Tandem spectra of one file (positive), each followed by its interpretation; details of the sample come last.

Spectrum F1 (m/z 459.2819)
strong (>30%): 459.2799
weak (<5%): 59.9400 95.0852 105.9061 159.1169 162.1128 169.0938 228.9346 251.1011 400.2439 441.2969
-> Ion formula probably C24H40N2NaO5+. This ion alone may not settle the call. Estimated probability 0.79. Retention time: 5.1 min.

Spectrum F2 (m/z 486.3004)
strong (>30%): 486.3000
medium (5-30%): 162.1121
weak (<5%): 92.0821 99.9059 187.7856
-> Ion C27H45NNaO3S+, likely [M+Na]+ of C27H45NO3S; structure open. Class: Steroids and steroid derivatives. This ion alone may not settle the call. Estimated probability 0.85. Retention time: 5.6 min.

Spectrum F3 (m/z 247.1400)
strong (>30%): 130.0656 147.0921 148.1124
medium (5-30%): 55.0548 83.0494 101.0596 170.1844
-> By mass alone: 148.1124 C10H14N+, 101.0596 C5H9O2+, 83.0494 C5H7O+. Retention time: 2.5 min.

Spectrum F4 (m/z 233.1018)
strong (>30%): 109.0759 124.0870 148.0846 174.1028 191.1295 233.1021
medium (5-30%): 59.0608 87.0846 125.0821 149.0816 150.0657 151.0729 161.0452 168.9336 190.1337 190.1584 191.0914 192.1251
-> Precursor loses C2H2O to 191.0914. By mass alone: 125.0821 C5H9N4+, 124.0870 C6H10N3+, 109.0759 C6H9N2+. Retention time: 11.8 min.

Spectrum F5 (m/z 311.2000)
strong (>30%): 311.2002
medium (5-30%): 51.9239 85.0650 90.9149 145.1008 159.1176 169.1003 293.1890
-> Peaks explained: 293.1890 C21H25O+, 145.1008 C11H13+. Ion C21H27O2+, likely [M+H]+ of C21H26O2; structure open. Estimated probability 0.85. Retention time: 4.3 min.
Candidates for C21H26O2 [M+H]+, with the chance of each: CC(=O)C1CCC2=C3C=CC4=CC(=O)CCC4(C)C3CCC21C: 43%; CC#CC1CC2(C)C(=O)CCC2C2CC=C3CC(=O)CCC3C12: 3%; CC(=O)C1=CC=C2C3=CCC4CC(=O)CCC4(C)C3CCC12C: 3%; not listed: 51%

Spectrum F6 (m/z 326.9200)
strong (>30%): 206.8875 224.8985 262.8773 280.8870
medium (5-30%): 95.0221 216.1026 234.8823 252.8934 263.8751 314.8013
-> Likely inorganic or metal-containing ion. Estimated probability 0.80. Retention time: 12.0 min.

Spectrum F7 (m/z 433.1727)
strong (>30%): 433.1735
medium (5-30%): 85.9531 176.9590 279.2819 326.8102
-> Ion formula probably C23H26N2NaO5+. This scan alone may not settle the call. Retention time: 3.8 min.

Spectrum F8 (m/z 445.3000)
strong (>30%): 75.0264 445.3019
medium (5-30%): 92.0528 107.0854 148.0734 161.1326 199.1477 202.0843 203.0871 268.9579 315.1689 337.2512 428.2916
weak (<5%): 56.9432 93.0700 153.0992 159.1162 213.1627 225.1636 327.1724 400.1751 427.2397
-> By mass alone: 161.1326 C12H17+, 107.0854 C8H11+. Retention time: 4.9 min.

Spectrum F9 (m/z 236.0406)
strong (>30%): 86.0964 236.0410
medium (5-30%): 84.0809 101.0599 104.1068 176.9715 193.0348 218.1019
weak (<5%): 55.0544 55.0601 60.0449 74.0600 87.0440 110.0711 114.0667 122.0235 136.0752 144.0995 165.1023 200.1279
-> Ion formula probably C6H12KN3NaO3+. This ion alone may not settle the call. Estimated probability 0.55. Retention time: 0.3 min.

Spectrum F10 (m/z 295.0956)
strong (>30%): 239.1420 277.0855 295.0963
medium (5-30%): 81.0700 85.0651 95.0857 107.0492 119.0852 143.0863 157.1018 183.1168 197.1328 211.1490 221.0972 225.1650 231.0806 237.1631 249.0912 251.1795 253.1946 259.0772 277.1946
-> Fragments: 277.0855 C18H13O3+, 249.0912 C17H13O2+. Ion formula C18H15O4+; adduct and structure open. Retention time: 3.6 min.

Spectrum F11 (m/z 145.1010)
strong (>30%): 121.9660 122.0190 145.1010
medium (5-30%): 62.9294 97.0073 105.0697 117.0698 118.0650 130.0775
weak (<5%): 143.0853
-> Ion formula C11H13+; adduct and structure open. May be an in-source fragment. Much of the strong signal is not assigned to this ion. Retention time: 3.0 min.

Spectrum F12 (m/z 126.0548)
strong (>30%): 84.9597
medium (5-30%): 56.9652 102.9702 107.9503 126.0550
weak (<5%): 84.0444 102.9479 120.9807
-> Ion formula C6H8NO2+; adduct and structure open. This scan alone may not settle the call. Much of the strong signal is not assigned to this ion. Retention time: 0.8 min.

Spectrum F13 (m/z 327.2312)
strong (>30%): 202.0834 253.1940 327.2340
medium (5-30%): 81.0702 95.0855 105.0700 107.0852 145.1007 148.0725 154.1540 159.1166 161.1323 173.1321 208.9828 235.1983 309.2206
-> Precursor loses H2O to 309.2206. By mass alone: 161.1323 C12H17+, 159.1166 C12H15+, 105.0700 C8H9+. Retention time: 4.1 min.

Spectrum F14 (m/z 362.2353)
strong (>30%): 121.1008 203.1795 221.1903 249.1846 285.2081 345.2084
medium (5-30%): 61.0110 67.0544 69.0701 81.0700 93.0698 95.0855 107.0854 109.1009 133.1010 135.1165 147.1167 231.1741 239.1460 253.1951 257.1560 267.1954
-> Ion formula probably C18H36NO4S+. Estimated probability 0.78. Retention time: 4.5 min.

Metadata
Organism: Rattus
MS platform: Q Exactive
Preparation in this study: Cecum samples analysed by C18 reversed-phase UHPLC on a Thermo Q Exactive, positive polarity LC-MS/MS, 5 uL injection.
Material: cecum
Method: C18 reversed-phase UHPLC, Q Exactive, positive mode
Study: SEED - Rat Cecum
Tags: SEED, CMI, rat, cecum
